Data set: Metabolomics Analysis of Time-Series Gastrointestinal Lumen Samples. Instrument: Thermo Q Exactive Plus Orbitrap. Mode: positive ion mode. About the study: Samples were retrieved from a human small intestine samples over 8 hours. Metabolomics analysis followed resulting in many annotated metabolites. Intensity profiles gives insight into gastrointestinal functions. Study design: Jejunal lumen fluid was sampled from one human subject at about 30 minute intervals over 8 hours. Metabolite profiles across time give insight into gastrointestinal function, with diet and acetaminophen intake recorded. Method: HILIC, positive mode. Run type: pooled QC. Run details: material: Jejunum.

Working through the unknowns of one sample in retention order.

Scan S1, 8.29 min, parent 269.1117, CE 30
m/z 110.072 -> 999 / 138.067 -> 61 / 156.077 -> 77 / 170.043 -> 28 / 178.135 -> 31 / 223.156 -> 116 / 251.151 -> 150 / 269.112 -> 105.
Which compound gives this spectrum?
The ion is C10H18N2NaO5+. Another ion of the same compound would help confirm this. The spectrum may be mixed.

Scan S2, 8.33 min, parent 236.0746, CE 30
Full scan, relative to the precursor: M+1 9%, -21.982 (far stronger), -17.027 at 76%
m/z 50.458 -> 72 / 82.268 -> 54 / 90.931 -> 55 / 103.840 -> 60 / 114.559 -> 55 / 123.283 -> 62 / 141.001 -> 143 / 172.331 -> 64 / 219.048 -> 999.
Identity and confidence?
The ion is C12H14NO2S+. Estimated probability 0.92.
Assigned peaks: 141.001 C6H5O2S+ | 219.048 C12H11O2S+

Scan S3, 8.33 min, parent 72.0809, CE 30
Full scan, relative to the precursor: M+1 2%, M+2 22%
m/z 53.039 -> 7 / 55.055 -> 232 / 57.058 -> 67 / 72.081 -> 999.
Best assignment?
The ion is C4H10N+. Possibly formed in the source. Estimated probability 1.00.
Assigned peaks: 55.055 C4H7+ | 72.081 C4H10N+ (precursor)

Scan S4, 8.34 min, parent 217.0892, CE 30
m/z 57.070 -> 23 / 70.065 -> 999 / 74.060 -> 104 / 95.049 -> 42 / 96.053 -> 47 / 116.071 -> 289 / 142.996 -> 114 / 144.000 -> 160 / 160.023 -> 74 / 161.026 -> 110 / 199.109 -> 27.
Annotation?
Not annotated. The spectrum may be mixed.

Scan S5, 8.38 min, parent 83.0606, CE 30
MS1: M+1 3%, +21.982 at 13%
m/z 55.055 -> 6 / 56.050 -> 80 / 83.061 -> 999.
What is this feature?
C4H7N2+; most likely C4H6N2 as [M+H]+. No structure assigned. Likely class: Azoles. A better scan would help confirm this. Estimated probability 0.90.
Structure candidates for C4H6N2 [M+H]+, most likely first: Fomepizole, Cc1cn[nH]c1, p=47% | 4-methylimidazole, Cc1cnc[nH]1, p=5% | N-methylpyrazole, Cn1cccn1, p=3% | not listed, p=45%
Assigned peaks: 56.050 C3H6N+ | 83.061 C4H7N2+ (precursor)

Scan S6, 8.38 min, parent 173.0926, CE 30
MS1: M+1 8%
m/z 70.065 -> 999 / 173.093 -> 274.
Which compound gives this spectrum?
C7H13N2O3+; most likely C7H12N2O3 as [M+H]+. No structure assigned. Likely class: Carboxylic acids and derivatives. A better scan would help confirm this. Estimated probability 0.72.
Structure candidates for C7H12N2O3 [M+H]+, most likely first: Glycyl-L-proline, NCC(=O)N1CCCC1C(=O)O, p=7% | H-pro-gly-oh, O=C(O)CNC(=O)C1CCCN1, p=4% | not listed, p=89%
Assigned peaks: 70.065 C4H8N+ | 173.093 C7H13N2O3+ (precursor)

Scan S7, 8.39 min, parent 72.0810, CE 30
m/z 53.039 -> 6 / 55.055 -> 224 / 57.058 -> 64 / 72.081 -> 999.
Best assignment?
The ion is C4H10N+. Estimated probability 1.00.
Assigned peaks: 55.055 C4H7+ | 72.081 C4H10N+ (precursor)

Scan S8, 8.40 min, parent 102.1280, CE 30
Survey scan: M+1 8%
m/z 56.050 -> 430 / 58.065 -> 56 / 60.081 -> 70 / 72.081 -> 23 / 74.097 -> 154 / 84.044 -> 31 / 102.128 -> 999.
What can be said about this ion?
The ion is C6H16N+.

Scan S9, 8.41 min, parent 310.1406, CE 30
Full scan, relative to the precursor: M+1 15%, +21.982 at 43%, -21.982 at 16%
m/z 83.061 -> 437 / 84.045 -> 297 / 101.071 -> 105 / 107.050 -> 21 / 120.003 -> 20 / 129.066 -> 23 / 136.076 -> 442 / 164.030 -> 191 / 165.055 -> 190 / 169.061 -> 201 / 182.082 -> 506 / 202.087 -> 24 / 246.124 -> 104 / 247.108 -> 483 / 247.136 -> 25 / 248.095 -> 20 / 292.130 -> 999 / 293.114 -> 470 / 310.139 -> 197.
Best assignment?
Likely Gln-Tyr, NC(=O)CCC(N)C(=O)NC(Cc1ccc(O)cc1)C(=O)O or a close isomer (C14H19N3O5, [M+H]+). Likely class: Carboxylic acids and derivatives. Estimated probability 0.72.
Structure candidates for C14H19N3O5 [M+H]+, most likely first: Gln-Tyr, NC(=O)CCC(N)C(=O)NC(Cc1ccc(O)cc1)C(=O)O, p=72% | not listed, p=28%
Assigned peaks: 83.061 C4H7N2+ | 84.045 C4H6NO+ | 101.071 C4H9N2O+ | 136.076 C8H10NO+ | 165.055 C9H9O3+ | 169.061 C7H9N2O3+ | 182.082 C9H12NO3+ | 246.124 C13H16N3O2+ | 247.108 C13H15N2O3+ | 292.130 C14H18N3O4+ | 293.114 C14H17N2O5+ | 310.139 C14H20N3O5+ (precursor)

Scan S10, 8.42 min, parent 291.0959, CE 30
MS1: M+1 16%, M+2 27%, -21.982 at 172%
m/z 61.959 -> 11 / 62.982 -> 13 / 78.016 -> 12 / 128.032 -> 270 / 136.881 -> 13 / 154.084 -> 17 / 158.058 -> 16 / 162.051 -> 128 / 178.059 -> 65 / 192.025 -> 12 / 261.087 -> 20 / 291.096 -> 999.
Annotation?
Tentative composition C12H16N2NaO5+. A better scan would help confirm this. Estimated probability 0.76.
Assigned peaks: 128.032 C3H7NNaO3+ | 154.084 C6H13NNaO2+ | 158.058 C8H9NNaO+ | 291.096 C12H16N2NaO5+ (precursor)

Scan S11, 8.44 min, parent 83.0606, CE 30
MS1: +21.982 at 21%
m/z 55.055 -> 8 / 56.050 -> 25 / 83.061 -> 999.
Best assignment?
C4H7N2+; most likely C4H6N2 as [M+H]+. No structure assigned. Likely class: Azoles. A better scan would help confirm this. Estimated probability 0.90.
Structure candidates for C4H6N2 [M+H]+, most likely first: Fomepizole, Cc1cn[nH]c1, p=47% | 4-methylimidazole, Cc1cnc[nH]1, p=5% | N-methylpyrazole, Cn1cccn1, p=3% | not listed, p=45%
Assigned peaks: 56.050 C3H6N+ | 83.061 C4H7N2+ (precursor)

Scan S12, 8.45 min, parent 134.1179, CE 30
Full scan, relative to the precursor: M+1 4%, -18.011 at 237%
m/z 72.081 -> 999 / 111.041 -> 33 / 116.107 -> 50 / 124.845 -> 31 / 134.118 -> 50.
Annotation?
C6H16NO2+; most likely C6H15NO2 as [M+H]+. No structure assigned. Estimated probability 0.73.
Assigned peaks: 72.081 C4H10N+ | 116.107 C6H14NO+ | 134.118 C6H16NO2+ (precursor)

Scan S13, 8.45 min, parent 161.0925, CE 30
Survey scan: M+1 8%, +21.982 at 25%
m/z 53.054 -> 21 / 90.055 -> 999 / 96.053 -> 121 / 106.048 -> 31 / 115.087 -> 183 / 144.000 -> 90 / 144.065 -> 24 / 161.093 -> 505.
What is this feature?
[M+H]+ of C6H12N2O3; a weak lead is alanyl-L-alanine, CC(N)C(=O)NC(C)C(=O)O or something close to it. Likely class: Carboxylic acids and derivatives. Estimated probability 0.51.
Structure candidates for C6H12N2O3 [M+H]+, most likely first: alanyl-L-alanine, CC(N)C(=O)NC(C)C(=O)O, p=51% | not listed, p=49%
Assigned peaks: 90.055 C3H8NO2+ | 115.087 C5H11N2O+ | 161.093 C6H13N2O3+ (precursor)

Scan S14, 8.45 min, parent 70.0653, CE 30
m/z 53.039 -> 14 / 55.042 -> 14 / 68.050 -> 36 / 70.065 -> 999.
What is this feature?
The ion is C4H8N+.

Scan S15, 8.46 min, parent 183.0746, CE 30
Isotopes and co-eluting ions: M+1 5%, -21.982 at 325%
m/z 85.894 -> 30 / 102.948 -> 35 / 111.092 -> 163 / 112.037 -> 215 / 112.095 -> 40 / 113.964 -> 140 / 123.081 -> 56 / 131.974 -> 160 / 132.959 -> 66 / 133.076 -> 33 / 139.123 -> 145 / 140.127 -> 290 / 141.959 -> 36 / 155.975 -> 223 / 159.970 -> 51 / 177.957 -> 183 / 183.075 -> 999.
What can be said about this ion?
Tentative composition C6H12N2NaO3+.

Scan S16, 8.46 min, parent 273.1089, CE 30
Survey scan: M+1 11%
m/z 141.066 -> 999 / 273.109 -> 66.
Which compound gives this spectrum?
The ion is C11H17N2O6+. Estimated probability 0.96.
Assigned peaks: 141.066 C6H9N2O2+ | 273.109 C11H17N2O6+ (precursor)
